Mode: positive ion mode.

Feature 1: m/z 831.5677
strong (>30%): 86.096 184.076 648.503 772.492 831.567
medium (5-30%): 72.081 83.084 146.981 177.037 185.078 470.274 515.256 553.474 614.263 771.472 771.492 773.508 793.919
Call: Losses from the precursor: C3H9N to 772.492. RT = 16.9 min

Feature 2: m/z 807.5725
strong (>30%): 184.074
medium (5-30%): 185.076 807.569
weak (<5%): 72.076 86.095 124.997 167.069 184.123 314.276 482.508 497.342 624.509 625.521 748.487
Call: Probably PC 38:6, C46H80NO8P, as [M+H]+. What was isolated is the M+1 isotope of that ion. Confidence 0.74. RT = 16.9 min

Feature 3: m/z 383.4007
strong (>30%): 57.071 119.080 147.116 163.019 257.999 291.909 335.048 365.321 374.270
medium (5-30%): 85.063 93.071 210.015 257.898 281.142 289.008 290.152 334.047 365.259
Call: No confident match or formula. RT = 16.9 min

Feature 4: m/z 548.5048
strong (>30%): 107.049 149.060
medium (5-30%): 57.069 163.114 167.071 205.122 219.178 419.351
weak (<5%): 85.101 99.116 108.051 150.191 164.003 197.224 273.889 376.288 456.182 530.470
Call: [M+NH4]+ of C35H62O3; a weak lead is Irganox 1076, CCCCCCCCCCCCCCCCCCOC(=O)CCc1cc(C(C)(C)C)c(O)c(C(C)(C)C)c1 or something close to it. Class: Fatty Acyls. Confidence 0.68. RT = 17.0 min.
Candidates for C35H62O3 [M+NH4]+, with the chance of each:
0.68 Irganox 1076, CCCCCCCCCCCCCCCCCCOC(=O)CCc1cc(C(C)(C)C)c(O)c(C(C)(C)C)c1
0.32 other
Peak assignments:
419.351 = C27H47O3+ (loss of C8H19N)
205.122 = C13H17O2+
167.071 = C9H11O3+
149.060 = C9H9O2+
107.049 = C7H7O+
57.069 = C4H9+

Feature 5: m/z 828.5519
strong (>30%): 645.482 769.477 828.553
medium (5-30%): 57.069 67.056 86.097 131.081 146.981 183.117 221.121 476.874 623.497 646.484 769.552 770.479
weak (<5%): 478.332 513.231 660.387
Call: Likely formula C46H80NO8P ([M+Na]+, ion C46H80NNaO8P+). Confidence 0.84. RT = 17.0 min.
Peak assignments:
828.553 = C46H80NNaO8P+ (precursor)
769.552 = C45H79NaO6P+ (loss of CHNO2)
769.477 = C43H71NaO8P+ (loss of C3H9N)
183.117 = C14H15+
86.097 = C5H12N+
67.056 = C5H7+
57.069 = C4H9+

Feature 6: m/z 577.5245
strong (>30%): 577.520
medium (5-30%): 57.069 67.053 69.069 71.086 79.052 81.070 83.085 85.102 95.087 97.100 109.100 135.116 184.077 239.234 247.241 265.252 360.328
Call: Ion formula probably C37H69O4+. Confidence 0.82. RT = 17.0 min.
Peak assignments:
577.520 = C37H69O4+ (precursor)
265.252 = C18H33O+
247.241 = C18H31+
135.116 = C10H15+
109.100 = C8H13+
97.100 = C7H13+
95.087 = C7H11+
85.102 = C6H13+
83.085 = C6H11+
81.070 = C6H9+
71.086 = C5H11+
69.069 = C5H9+
57.069 = C4H9+

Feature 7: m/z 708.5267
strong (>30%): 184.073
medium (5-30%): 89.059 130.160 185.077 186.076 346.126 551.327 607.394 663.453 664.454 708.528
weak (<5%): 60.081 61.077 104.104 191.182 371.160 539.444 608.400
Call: No confident match or formula. RT = 17.1 min

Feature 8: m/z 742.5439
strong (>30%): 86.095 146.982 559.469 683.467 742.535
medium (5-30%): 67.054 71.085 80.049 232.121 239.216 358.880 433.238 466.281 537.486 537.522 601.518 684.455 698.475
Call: Losses from the precursor: C3H9N to 683.467. RT = 17.1 min

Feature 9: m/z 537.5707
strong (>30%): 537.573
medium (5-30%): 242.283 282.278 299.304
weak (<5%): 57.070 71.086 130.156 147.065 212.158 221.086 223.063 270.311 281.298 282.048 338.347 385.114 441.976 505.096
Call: Unknown. RT = 17.2 min

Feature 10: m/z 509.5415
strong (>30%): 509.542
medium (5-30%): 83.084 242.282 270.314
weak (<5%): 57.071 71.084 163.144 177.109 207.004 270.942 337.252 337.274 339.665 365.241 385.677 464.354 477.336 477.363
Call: Ion formula probably C33H69N2O+. RT = 17.2 min

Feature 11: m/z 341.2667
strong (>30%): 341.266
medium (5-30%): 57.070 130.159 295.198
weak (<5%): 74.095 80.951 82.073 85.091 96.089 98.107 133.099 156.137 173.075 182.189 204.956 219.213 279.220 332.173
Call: Ion formula C18H38NaO4+; adduct and structure open. Another ion of the same compound would help confirm this. RT = 17.2 min

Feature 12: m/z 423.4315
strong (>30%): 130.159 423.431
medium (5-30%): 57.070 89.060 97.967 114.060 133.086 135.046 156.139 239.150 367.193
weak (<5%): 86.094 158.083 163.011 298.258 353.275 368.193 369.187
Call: No confident match or formula. RT = 17.3 min

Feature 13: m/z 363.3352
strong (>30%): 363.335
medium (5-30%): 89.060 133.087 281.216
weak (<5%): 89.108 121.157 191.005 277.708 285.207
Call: Ion formula C21H44N2NaO+; adduct and structure open. Another ion of the same compound would help confirm this. RT = 17.3 min

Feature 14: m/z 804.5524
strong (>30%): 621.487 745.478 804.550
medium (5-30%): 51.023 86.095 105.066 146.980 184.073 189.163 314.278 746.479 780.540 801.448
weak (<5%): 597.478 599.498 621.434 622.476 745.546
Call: Ion formula C44H80NNaO8P+; adduct and structure open. Class: Glycerophospholipids. Confidence 0.99. RT = 17.3 min.
Peak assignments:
745.478 = C41H71NaO8P+ (loss of C3H9N)
86.095 = C5H12N+
51.023 = C4H3+

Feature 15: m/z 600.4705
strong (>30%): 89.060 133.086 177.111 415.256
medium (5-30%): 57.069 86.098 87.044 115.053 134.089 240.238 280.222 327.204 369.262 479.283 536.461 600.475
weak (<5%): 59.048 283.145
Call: Likely Polidocanol, CCCCCCCCCCCCOCCOCCOCCOCCOCCOCCOCCOCCOCCO or a close isomer (C30H62O10, [M+NH4]+). Class: Organooxygen compounds. Confidence 0.82. RT = 17.3 min.
Candidates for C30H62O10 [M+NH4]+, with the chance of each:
0.82 Polidocanol, CCCCCCCCCCCCOCCOCCOCCOCCOCCOCCOCCOCCOCCO
0.18 other
Peak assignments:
600.475 = C30H66NO10+ (precursor)
415.256 = C18H39O10+ (loss of C12H27N)
327.204 = C14H31O8+
133.086 = C6H13O3+
89.060 = C4H9O2+
87.044 = C4H7O2+
59.048 = C3H7O+
57.069 = C4H9+

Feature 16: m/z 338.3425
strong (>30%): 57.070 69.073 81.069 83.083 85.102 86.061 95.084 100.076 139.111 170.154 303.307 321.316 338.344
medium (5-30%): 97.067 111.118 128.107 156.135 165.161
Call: A weak lead: FA 22:1 amide, C22H43NO, [M+H]+. Confidence 0.56. RT = 17.3 min.
Peak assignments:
338.344 = C22H44NO+ (precursor)
321.316 = C22H41O+ (loss of NH3)
303.307 = C22H39+ (loss of H2O + NH3)
170.154 = C10H20NO+ (loss of C12H24)
139.111 = C9H15O+ (loss of C13H29N)
128.107 = C7H14NO+
111.118 = C8H15+
100.076 = C5H10NO+
86.061 = C4H8NO+
85.102 = C6H13+
81.069 = C6H9+
57.070 = C4H9+

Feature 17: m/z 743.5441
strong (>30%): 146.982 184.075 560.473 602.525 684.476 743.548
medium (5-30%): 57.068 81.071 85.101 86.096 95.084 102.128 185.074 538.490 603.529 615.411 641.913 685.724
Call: Losses from the precursor: C2H8NO4P to 602.525. RT = 17.4 min

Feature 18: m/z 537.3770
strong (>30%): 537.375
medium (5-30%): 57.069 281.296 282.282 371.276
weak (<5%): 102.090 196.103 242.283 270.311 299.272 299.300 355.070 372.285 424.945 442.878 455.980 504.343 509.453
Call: Ion formula C29H54NaO7+; adduct and structure open. Another ion of the same compound would help confirm this. RT = 17.4 min

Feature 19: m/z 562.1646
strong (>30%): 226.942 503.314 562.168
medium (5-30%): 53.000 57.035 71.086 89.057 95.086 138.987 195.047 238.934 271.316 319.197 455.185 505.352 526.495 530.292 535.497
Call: Not annotated. RT = 17.4 min

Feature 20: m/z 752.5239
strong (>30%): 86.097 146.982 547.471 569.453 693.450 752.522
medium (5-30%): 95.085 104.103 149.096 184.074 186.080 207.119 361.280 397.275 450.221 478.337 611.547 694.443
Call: Likely formula C40H76NO8P ([M+Na]+, ion C40H76NNaO8P+). Class: Glycerophospholipids. Confidence 0.75. RT = 17.4 min.
Peak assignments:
752.522 = C40H76NNaO8P+ (precursor)
694.443 = C36H66NNaO8P+ (loss of C4H10)
693.450 = C37H67NaO8P+ (loss of C3H9N)
450.221 = C18H38NNaO8P+
149.096 = C10H13O+
146.982 = C2H5NaO4P+
95.085 = C7H11+
86.097 = C5H12N+

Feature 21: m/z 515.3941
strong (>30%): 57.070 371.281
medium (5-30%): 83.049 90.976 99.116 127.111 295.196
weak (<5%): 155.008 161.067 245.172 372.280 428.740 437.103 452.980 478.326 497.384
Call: [M+H]+ of C29H54O7; a weak lead is CCCCC(CC)C(=O)OCC(CO)(COC(=O)C(CC)CCCC)COC(=O)C(CC)CCCC or something close to it. Class: Fatty Acyls. Confidence 0.51. RT = 17.4 min.
Candidates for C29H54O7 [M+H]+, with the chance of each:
0.28 CCCCC(CC)C(=O)OCC(CO)(COC(=O)C(CC)CCCC)COC(=O)C(CC)CCCC
0.08 CCCC(CCC)C(=O)OCC(CO)(COC(=O)C(CCC)CCC)COC(=O)C(CCC)CCC (in silico)
0.64 other
Peak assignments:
371.281 = C21H39O5+ (loss of C8H16O2)
127.111 = C8H15O+
99.116 = C7H15+
83.049 = C5H7O+
57.070 = C4H9+

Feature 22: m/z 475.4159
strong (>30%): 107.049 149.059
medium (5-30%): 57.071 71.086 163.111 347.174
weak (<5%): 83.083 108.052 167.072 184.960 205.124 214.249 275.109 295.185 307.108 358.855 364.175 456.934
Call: [M+H]+ of C31H54O3; a weak lead is octadecyl 3-(3-tert-butyl-4-hydroxyphenyl)propanoate, CCCCCCCCCCCCCCCCCCOC(=O)CCc1ccc(O)c(C(C)(C)C)c1 or something close to it. Class: Fatty Acyls. Confidence 0.52. RT = 17.5 min.
Candidates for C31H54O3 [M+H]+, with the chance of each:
0.40 octadecyl 3-(3-tert-butyl-4-hydroxyphenyl)propanoate, CCCCCCCCCCCCCCCCCCOC(=O)CCc1ccc(O)c(C(C)(C)C)c1
0.04 tetradecyl 3-(3,5-ditert-butyl-4-hydroxyphenyl)propanoate, CCCCCCCCCCCCCCOC(=O)CCc1cc(C(C)(C)C)c(O)c(C(C)(C)C)c1
0.56 other
Peak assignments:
205.124 = C13H17O2+
163.111 = C11H15O+
149.059 = C9H9O2+
107.049 = C7H7O+
71.086 = C5H11+
57.071 = C4H9+

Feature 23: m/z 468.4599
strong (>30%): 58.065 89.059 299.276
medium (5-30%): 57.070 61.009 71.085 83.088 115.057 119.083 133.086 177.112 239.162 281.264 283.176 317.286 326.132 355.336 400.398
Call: Losses from the precursor: C5H8 to 400.398. RT = 17.5 min

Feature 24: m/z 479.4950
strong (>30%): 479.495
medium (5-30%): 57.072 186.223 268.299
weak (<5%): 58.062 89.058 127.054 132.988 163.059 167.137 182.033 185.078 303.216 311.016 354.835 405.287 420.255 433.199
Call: Ion formula probably C31H63N2O+. Confidence 0.57. RT = 17.5 min.
Peak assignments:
479.495 = C31H63N2O+ (precursor)
268.299 = C18H38N+
186.223 = C12H28N+

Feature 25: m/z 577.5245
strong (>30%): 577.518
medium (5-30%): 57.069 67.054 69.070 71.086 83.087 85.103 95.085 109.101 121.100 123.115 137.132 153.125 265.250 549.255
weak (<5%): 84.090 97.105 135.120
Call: Ion formula probably C37H69O4+. RT = 17.5 min.
Peak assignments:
577.518 = C37H69O4+ (precursor)
137.132 = C10H17+
109.101 = C8H13+
95.085 = C7H11+
85.103 = C6H13+
83.087 = C6H11+
71.086 = C5H11+
69.070 = C5H9+
67.054 = C5H7+
57.069 = C4H9+

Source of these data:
Instrument: 6545 Q-TOF LC/MS
Run type: blank
Title: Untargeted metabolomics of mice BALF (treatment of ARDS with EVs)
